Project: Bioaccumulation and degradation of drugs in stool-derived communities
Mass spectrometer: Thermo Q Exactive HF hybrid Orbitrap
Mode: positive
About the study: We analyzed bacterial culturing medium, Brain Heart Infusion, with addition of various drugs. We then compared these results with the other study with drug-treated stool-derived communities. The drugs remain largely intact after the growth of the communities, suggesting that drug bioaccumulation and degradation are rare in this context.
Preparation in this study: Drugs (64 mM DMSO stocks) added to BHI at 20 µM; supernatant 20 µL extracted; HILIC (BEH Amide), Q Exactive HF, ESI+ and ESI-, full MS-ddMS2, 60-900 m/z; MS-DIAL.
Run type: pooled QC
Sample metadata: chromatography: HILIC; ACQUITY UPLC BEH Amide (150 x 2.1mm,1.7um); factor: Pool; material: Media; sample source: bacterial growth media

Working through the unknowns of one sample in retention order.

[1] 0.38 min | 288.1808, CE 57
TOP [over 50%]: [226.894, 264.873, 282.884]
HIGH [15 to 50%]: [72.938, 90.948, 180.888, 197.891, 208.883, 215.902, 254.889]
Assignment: Tentative composition C14H26NO5+. Some main peaks are unassigned, so the spectrum may be mixed. The spectrum may be mixed.

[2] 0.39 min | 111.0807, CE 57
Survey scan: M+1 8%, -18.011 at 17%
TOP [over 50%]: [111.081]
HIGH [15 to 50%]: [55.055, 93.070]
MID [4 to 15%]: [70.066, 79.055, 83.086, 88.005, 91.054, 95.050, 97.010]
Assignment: Precursor loses H2O to 93.070, CO to 83.086, CH4O to 79.055. Low-mass fragments fit 95.050 C6H7O+, 93.070 C7H9+, 83.086 C6H11+, 79.055 C6H7+, 70.066 C4H8N+, 55.055 C4H7+.

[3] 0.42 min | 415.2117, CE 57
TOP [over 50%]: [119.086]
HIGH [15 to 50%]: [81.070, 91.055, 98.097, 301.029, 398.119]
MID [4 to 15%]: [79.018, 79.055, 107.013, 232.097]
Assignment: Tentative composition C24H31O6+. Confidence 0.88. The spectrum may be mixed.
Structure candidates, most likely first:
  Schizandrin, COc1cc2c(c(OC)c1OC)-c1c(cc(OC)c(OC)c1OC)CC(C)(O)C(C)C2 as [M+H-H2O]+ (6%)
  Dimethyldibenzylidene sorbitol, Cc1ccc(C2OC3COC(c4ccc(C)c(C)c4)OC3C(C(O)CO)O2)cc1C as [M+H]+ (4%)
  CCc1ccc(C2OC3COC(c4ccc(CC)cc4)OC3C(C(O)CO)O2)cc1 as [M+H]+ (3%)
  something else (87%)
Peaks:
  79.018 C5H3O+
  79.055 C6H7+
  81.070 C6H9+
  91.055 C7H7+
  119.086 C9H11+

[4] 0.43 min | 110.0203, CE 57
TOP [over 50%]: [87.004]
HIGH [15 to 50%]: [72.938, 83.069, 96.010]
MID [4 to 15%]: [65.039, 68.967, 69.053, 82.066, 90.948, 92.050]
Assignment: Reads as magnesium adduct ion (MgC2H4N3O+). This scan alone may not settle the call. Confidence 0.90.

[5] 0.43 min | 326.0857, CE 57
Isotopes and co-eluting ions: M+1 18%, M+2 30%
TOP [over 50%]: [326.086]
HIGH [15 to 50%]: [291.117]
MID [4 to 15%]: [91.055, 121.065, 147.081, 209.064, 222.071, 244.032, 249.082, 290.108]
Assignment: Likely Midazolam, Cc1ncc2n1-c1ccc(Cl)cc1C(c1ccccc1F)=NC2 (C18H13ClFN3, [M+H]+). Class: Benzodiazepines. Confidence 0.86.
Structure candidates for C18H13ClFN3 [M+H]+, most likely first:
  Midazolam, Cc1ncc2n1-c1ccc(Cl)cc1C(c1ccccc1F)=NC2 (86%)
  something else (14%)
Peaks:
  91.055 C7H7+
  209.064 C14H8FN+•
  222.071 C15H9FN+
  244.032 C14H8ClFN+ (loss of C4H6N2)
  249.082 C16H10FN2+ (loss of C2H4ClN)
  291.117 C18H14FN3+•
  326.086 C18H14ClFN3+ precursor

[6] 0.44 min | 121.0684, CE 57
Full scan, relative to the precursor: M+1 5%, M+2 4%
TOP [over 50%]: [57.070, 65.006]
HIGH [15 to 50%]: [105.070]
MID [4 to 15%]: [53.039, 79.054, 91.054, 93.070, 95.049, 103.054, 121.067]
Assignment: C5H13OS+; most likely C5H12OS as [M+H]+. No structure assigned. This scan alone may not settle the call. Confidence 0.74.
Peaks:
  53.039 C4H5+ (loss of CH8OS)
  57.070 C4H9+ (loss of CH4OS)
  65.006 CH5OS+ (loss of C4H8)

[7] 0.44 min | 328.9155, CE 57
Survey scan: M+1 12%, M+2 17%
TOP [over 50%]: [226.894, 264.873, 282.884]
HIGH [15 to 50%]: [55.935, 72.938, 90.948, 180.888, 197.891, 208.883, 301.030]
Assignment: Reads as inorganic or metal-containing ion. Confidence 0.80.

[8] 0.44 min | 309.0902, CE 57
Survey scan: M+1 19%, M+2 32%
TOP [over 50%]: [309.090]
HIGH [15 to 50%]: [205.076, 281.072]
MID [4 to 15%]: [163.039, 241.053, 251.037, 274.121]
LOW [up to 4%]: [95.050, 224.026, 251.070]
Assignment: Likely alprazolam, Cc1nnc2n1-c1ccc(Cl)cc1C(c1ccccc1)=NC2 (C17H13ClN4, [M+H]+). Class: Benzodiazepines. Confidence 0.71.
Structure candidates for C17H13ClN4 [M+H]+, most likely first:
  alprazolam, Cc1nnc2n1-c1ccc(Cl)cc1C(c1ccccc1)=NC2 (71%)
  Clc1ccc2c(c1)C(c1ccccc1)=NCC1=NN=CCN12 (12%)
  something else (17%)
Peaks:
  205.076 C14H9N2+
  241.053 C14H10ClN2+ (loss of C3H4N2)
  251.037 C15H8ClN2+ (loss of C2H6N2)
  274.121 C17H14N4+•
  281.072 C16H12ClN3+•
  309.090 C17H14ClN4+ precursor
